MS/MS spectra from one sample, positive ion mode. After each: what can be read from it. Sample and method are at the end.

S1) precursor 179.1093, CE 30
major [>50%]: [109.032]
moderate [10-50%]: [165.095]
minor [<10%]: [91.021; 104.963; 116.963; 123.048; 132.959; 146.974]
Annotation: Formula candidates: C8H19O2S+ (score 0.84, explains 48%). Top candidate: [M+H]+ of C8H18O2S. If C8H19O2S+: fragments: 165.095 C7H17O2S+, 123.048 C4H11O2S+, 109.032 C3H9O2S+, 91.021 C3H7OS+. Elutes at 16.3 min.

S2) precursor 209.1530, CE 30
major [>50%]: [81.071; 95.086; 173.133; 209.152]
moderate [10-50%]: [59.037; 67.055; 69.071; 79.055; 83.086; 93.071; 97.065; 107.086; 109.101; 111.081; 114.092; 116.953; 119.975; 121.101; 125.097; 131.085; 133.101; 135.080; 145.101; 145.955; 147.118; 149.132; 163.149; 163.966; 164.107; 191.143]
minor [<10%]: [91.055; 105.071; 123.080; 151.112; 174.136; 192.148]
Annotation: Neutral losses: H2O to 191.143, 2 H2O to 173.133, CH2O2 to 163.149, C2H4O2 to 149.132. Fragments with one fitting formula: 164.107 C10H14NO+, 163.149 C12H19+, 151.112 C10H15O+, 147.118 C11H15+, 133.101 C10H13+, 125.097 C8H13O+, 121.101 C9H13+, 111.081 C7H11O+, 109.101 C8H13+, 107.086 C8H11+, 105.071 C8H9+, 97.065 C6H9O+, 95.086 C7H11+, 93.071 C7H9+, 91.055 C7H7+, 83.086 C6H11+, 81.071 C6H9+, 79.055 C6H7+, 69.071 C5H9+, 67.055 C5H7+. Elutes at 16.4 min.

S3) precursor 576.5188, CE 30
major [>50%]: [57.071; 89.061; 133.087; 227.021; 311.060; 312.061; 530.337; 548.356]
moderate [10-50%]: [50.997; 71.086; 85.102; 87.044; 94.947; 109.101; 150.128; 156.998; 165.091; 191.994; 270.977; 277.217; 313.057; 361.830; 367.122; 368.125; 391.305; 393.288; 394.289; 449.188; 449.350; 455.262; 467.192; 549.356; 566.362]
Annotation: Fragments with one fitting formula: 150.128 C10H16N+, 133.087 C6H13O3+, 109.101 C8H13+, 89.061 C4H9O2+, 87.044 C4H7O2+, 85.102 C6H13+, 71.086 C5H11+. Often a marker: 133.087 (polyethylene glycol unit), 89.061 (polyethylene glycol unit); isomers are possible. Elutes at 16.5 min.

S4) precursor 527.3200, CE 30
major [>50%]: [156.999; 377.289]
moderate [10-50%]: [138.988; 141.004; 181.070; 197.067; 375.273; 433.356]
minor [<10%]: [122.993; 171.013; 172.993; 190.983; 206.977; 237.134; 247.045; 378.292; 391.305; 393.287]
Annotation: Formula candidates: C23H52N4O3PS2+ (score 0.17, explains 100%). Elutes at 16.6 min.

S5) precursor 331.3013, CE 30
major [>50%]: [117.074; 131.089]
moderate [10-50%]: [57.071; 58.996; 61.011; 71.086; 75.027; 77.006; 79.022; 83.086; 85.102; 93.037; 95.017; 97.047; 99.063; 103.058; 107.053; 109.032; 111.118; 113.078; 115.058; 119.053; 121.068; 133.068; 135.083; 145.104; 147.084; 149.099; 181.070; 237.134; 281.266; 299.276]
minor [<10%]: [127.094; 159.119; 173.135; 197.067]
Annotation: Neutral losses: CH4O to 299.276. Fragments with one fitting formula: 111.118 C8H15+, 85.102 C6H13+, 83.086 C6H11+, 71.086 C5H11+. Elutes at 16.9 min.

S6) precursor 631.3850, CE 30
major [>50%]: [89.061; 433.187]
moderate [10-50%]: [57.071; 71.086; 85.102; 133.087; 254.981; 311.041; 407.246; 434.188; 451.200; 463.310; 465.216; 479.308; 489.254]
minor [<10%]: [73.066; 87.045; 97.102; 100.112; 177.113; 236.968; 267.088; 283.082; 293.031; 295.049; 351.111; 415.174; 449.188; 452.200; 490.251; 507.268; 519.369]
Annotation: Fragments with one fitting formula: 133.087 C6H13O3+, 89.061 C4H9O2+, 85.102 C6H13+, 73.066 C4H9O+, 71.086 C5H11+. Often a marker: 133.087 (polyethylene glycol unit), 89.061 (polyethylene glycol unit); isomers are possible. Elutes at 17.1 min.

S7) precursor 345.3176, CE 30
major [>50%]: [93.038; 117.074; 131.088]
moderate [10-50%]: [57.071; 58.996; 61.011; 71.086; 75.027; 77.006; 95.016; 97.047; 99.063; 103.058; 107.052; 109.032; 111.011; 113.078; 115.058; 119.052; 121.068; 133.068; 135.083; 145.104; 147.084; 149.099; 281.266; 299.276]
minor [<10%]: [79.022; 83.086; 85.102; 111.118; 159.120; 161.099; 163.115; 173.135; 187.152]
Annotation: Neutral losses: C2H6O to 299.276. Fragments with one fitting formula: 111.118 C8H15+, 85.102 C6H13+, 83.086 C6H11+, 71.086 C5H11+, 57.071 C4H9+. Elutes at 17.1 min.

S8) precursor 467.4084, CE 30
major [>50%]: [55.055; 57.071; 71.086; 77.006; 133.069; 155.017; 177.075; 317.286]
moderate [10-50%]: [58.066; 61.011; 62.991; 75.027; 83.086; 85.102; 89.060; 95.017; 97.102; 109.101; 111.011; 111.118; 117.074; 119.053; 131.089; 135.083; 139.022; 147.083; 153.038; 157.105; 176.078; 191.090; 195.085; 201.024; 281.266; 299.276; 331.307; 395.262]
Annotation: Fragments with one fitting formula: 111.118 C8H15+, 109.101 C8H13+, 97.102 C7H13+, 89.060 C4H9O2+, 85.102 C6H13+, 83.086 C6H11+, 71.086 C5H11+, 58.066 C3H8N+, 55.055 C4H7+. Often a marker: 89.060 (polyethylene glycol unit); isomers are possible. Elutes at 17.2 min.

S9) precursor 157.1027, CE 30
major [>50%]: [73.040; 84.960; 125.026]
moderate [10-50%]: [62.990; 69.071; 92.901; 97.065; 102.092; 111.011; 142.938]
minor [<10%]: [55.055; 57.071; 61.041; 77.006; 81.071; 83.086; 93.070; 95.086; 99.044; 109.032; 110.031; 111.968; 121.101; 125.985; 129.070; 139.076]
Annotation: No confident match or formula. Elutes at 17.2 min.

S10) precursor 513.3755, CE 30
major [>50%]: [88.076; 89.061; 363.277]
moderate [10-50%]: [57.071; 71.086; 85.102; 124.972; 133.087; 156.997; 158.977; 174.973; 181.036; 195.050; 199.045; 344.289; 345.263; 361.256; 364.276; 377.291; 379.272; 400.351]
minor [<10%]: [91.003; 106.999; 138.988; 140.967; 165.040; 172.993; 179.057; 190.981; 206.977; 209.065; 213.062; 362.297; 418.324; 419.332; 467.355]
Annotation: Fragments with one fitting formula: 133.087 C6H13O3+, 89.061 C4H9O2+, 88.076 C4H10NO+, 85.102 C6H13+, 71.086 C5H11+. Often a marker: 133.087 (polyethylene glycol unit), 89.061 (polyethylene glycol unit); isomers are possible. Elutes at 17.4 min.

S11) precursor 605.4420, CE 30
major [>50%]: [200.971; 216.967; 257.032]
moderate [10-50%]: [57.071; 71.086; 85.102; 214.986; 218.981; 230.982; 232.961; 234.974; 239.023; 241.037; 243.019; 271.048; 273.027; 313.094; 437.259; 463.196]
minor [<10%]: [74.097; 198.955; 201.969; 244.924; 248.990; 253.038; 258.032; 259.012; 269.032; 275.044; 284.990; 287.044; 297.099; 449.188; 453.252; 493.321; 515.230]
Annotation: Fragments with one fitting formula: 85.102 C6H13+, 74.097 C4H12N+, 71.086 C5H11+. Elutes at 17.4 min.

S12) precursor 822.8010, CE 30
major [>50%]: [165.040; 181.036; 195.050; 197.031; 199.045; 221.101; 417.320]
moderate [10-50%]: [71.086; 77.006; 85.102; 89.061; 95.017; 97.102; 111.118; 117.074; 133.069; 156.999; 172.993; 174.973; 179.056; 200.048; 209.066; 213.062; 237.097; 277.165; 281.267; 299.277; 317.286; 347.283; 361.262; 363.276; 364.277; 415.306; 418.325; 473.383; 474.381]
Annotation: Fragments with one fitting formula: 111.118 C8H15+, 97.102 C7H13+, 89.061 C4H9O2+, 85.102 C6H13+, 71.086 C5H11+. Elutes at 17.4 min.

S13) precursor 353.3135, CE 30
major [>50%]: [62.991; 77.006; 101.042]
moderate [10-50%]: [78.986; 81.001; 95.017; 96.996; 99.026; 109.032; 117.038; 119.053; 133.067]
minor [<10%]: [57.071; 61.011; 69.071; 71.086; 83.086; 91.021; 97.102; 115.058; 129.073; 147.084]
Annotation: Fragments with one fitting formula: 83.086 C6H11+, 71.086 C5H11+, 69.071 C5H9+. Elutes at 17.6 min.

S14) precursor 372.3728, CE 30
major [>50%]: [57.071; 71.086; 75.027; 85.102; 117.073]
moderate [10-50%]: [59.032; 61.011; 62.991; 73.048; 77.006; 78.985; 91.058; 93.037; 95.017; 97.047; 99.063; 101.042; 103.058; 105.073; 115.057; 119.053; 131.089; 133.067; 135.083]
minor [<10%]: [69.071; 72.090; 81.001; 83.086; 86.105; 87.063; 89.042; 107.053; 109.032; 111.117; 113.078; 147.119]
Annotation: Fragments with one fitting formula: 111.117 C8H15+, 85.102 C6H13+, 83.086 C6H11+, 71.086 C5H11+, 69.071 C5H9+, 57.071 C4H9+. Elutes at 17.6 min.

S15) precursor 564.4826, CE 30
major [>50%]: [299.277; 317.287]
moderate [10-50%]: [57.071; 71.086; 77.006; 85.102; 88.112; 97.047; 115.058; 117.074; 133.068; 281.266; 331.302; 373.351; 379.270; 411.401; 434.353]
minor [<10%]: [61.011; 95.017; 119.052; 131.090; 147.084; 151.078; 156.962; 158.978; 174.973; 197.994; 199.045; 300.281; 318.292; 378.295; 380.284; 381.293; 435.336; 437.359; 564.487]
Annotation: Fragments with one fitting formula: 88.112 C5H14N+, 85.102 C6H13+, 71.086 C5H11+. Elutes at 17.7 min.

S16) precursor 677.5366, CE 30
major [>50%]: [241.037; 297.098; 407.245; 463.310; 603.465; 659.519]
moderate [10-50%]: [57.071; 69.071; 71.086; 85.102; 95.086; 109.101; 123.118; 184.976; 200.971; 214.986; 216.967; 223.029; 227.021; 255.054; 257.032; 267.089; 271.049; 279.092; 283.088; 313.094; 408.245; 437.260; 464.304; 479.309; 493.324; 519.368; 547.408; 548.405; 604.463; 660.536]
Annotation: Fragments with one fitting formula: 123.118 C9H15+, 109.101 C8H13+, 95.086 C7H11+, 85.102 C6H13+, 71.086 C5H11+, 69.071 C5H9+. Elutes at 17.7 min.

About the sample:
Sample origin: Homo sapiens
Instrument: Agilent 6545 QTOF
Preparation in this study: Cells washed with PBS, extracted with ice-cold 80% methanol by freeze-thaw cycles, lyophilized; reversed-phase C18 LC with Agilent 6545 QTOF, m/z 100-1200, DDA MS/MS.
Extract: 80% methanol
Strain: MDA-MB-231
Material: breast cancer cells
Genotype: KDM2B knockdown (shKDM2B)
Run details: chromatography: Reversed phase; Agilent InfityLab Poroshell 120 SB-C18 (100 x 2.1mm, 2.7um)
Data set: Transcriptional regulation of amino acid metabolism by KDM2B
